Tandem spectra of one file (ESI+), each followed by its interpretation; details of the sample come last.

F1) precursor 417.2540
{361.1915, 999} = C21H30O3P+
{305.1289, 368} = C17H22O3P+
{417.2504, 112} = C25H38O3P+ precursor
{249.0651, 55}
{123.1158, 34}
Interpretation: Likely formula C25H37O3P ([M+H]+, ion C25H38O3P+). (p = 0.87). Eluted at 676 s.
Candidates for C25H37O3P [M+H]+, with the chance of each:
- CC(C)(C)c1ccc(OP(C)(=O)Oc2ccc(C(C)(C)C)cc2C(C)(C)C)cc1 (in silico), p=8%
- Cc1ccc(OP(O)Oc2ccc(C(C)(C)C)cc2C(C)(C)C)c(C(C)(C)C)c1, p=5%
- Cc1cc(C(C)(C)C)ccc1OP(O)Oc1ccc(C(C)(C)C)cc1C(C)(C)C, p=4%
- none of these, p=83%

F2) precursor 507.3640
{507.3639, 999} = C28H52NaO6+ precursor
{195.0984, 117} = C9H16NaO3+
{89.0592, 116}
{133.0856, 64}
{251.1241, 55} = C12H20NaO4+
{313.2725, 47} = C19H37O3+
{85.1008, 32} = C6H13+
{71.0853, 25} = C5H11+
{109.1005, 16} = C8H13+
{107.0691, 14} = C4H11O3+
{69.9333, 9}
{179.9129, 9}
{106.0654, 9}
{341.2650, 8} = C18H38NaO4+
{424.6882, 8}
{150.8391, 8}
{218.1933, 8}
{395.4497, 8}
{335.2534, 8}
{93.9035, 8}
{125.8737, 8}
{83.8794, 8}
Interpretation: Best ion formula, uncertain: C28H52NaO6+. Eluted at 668 s.

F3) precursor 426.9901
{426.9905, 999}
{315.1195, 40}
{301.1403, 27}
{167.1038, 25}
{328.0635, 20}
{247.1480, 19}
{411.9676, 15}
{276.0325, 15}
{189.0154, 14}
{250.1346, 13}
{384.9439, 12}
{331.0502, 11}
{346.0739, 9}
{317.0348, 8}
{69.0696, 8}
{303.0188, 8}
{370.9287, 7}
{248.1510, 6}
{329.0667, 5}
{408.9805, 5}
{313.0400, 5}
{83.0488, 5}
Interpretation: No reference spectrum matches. Formula: undetermined. Precursor loses H2O to 408.9805, C3H6 to 384.9439, C4H8 to 370.9287. By mass alone: 83.0488 C5H7O+, 69.0696 C5H9+. Eluted at 623 s.

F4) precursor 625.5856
{325.3200, 999} = C20H41N2O+
{308.2936, 880} = C20H38NO+
{307.3096, 512} = C20H39N2+
{171.0135, 103}
{589.5662, 94} = C38H73N2O2+
{227.1245, 46}
Interpretation: Tentatively CCCCCCC(O)CCCCCCCCCCC(=O)NCCNC(=O)CCCCCCCCCCC(O)CCCCCC or a related isomer (C38H76N2O4, [M+H]+). (p = 0.54). Eluted at 674 s.
Candidates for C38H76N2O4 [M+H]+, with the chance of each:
- CCCCCCC(O)CCCCCCCCCCC(=O)NCCNC(=O)CCCCCCCCCCC(O)CCCCCC, p=54%
- none of these, p=46%

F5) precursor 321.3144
{321.3137, 999} = C22H41O+ precursor
{303.3029, 232} = C22H39+
{97.1007, 154} = C7H13+
{83.0850, 109} = C6H11+
{111.1164, 106} = C8H15+
{95.0850, 99} = C7H11+
{109.1010, 94} = C8H13+
{81.0695, 91} = C6H9+
{149.1316, 74} = C11H17+
{69.0700, 66} = C5H9+
{123.1161, 61} = C9H15+
{111.0801, 52} = C7H11O+
{121.1007, 49} = C9H13+
{135.1159, 43} = C10H15+
{137.1314, 33} = C10H17+
{57.0298, 28}
{71.0853, 28} = C5H11+
{79.9055, 26}
{248.0246, 26}
{66.0989, 24}
{295.6746, 23}
{127.0342, 23}
Interpretation: Likely the lipid FA 22:1 (C22H42O2, [M+H-H2O]+). (p = 0.90). Eluted at 692 s.

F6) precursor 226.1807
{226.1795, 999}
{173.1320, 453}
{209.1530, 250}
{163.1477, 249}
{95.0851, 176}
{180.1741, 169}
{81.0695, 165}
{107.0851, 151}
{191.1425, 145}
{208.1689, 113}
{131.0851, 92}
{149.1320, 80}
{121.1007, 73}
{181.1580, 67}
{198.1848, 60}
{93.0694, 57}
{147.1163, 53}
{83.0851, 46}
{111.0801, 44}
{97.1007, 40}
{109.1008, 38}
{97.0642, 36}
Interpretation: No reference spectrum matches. Formula: undetermined. Precursor loses CO to 198.1848, H2O + NH3 to 191.1425. By mass alone: 163.1477 C12H19+, 149.1320 C11H17+, 121.1007 C9H13+, 111.0801 C7H11O+, 109.1008 C8H13+, 107.0851 C8H11+, 97.1007 C7H13+, 97.0642 C6H9O+, 95.0851 C7H11+, 93.0694 C7H9+, 83.0851 C6H11+, 81.0695 C6H9+. Eluted at 643 s.

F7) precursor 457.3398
{233.0907, 999} = C8H19NaO4P+
{120.9657, 694}
{345.2154, 664} = C16H35NaO4P+
{457.3466, 499}
{251.1012, 121}
{363.2257, 53}
Interpretation: [M+Na]+ of C24H51O4P, probably Tris(2-ethylhexyl)phosphate, CCCCC(CC)COP(=O)(OCC(CC)CCCC)OCC(CC)CCCC. (p = 0.85). Eluted at 718 s.
Candidates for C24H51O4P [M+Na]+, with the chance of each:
- Tris(2-ethylhexyl)phosphate, CCCCC(CC)COP(=O)(OCC(CC)CCCC)OCC(CC)CCCC, p=85%
- trioctyl phosphate, CCCCCCCCOP(=O)(OCCCCCCCC)OCCCCCCCC, p=5%
- none of these, p=10%

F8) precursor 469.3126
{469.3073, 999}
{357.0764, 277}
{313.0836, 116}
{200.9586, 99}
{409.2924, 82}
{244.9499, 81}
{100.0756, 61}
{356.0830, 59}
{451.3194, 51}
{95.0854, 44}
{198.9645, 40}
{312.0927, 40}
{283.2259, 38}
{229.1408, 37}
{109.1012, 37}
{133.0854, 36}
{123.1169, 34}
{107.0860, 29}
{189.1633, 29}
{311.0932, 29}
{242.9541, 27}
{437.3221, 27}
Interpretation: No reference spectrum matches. Formula: undetermined. Precursor loses C2H4O2 to 409.2924. By mass alone: 133.0854 C6H13O3+, 123.1169 C9H15+, 109.1012 C8H13+, 100.0756 C5H10NO+, 95.0854 C7H11+. Eluted at 632 s.

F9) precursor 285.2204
{285.2200, 999} = C20H29O+ precursor
{257.0432, 46}
{239.1791, 23} = C18H23+
{267.2091, 21} = C20H27+
{197.1313, 17} = C15H17+
{109.1004, 16} = C8H13+
{147.0798, 16} = C10H11O+
{95.0849, 15} = C7H11+
{267.1723, 15}
{123.1161, 14} = C9H15+
{187.1100, 12}
{243.1730, 12} = C17H23O+
{215.1781, 11} = C16H23+
{229.1584, 11} = C16H21O+
{215.1424, 10} = C15H19O+
{225.1624, 10} = C17H21+
{250.2507, 10}
{81.0695, 10} = C6H9+
{159.1154, 10} = C12H15+
{211.1480, 9} = C16H19+
{183.1157, 8} = C14H15+
{225.1267, 8}
Interpretation: Composition C20H29O+; not identified further. (p = 1.00). Eluted at 634 s.

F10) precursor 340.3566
{340.3555, 999} = C22H46NO+ precursor
{256.2627, 105} = C16H34NO+
{185.0880, 9}
{61.9407, 9}
{59.9313, 9}
{292.8514, 8}
{128.8724, 8}
{52.0682, 8}
{66.9218, 7}
{61.9437, 7}
Interpretation: Best ion formula, uncertain: C22H46NO+. (p = 0.84). Eluted at 685 s.

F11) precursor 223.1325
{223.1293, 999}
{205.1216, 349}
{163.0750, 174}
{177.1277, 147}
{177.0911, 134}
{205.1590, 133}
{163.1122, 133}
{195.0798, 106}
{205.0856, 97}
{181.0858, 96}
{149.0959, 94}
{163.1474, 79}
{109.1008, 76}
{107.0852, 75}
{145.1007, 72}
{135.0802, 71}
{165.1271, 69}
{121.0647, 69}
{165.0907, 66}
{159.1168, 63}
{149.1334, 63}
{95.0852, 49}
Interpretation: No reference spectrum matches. Formula: undetermined. Precursor loses H2O to 205.1216, CH2O2 to 177.1277, C2H6O to 177.0911, C2H4O2 to 163.1122. By mass alone: 165.1271 C11H17O+, 165.0907 C10H13O2+, 163.1474 C12H19+, 159.1168 C12H15+, 149.0959 C10H13O+, 145.1007 C11H13+, 135.0802 C9H11O+, 121.0647 C8H9O+, 109.1008 C8H13+, 107.0852 C8H11+, 95.0852 C7H11+. Eluted at 891 s.

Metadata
Source given for the study: environmental samples
Mass spectrometer: LTQ Orbitrap Elite
Material: sea spray aerosol on filter
Study: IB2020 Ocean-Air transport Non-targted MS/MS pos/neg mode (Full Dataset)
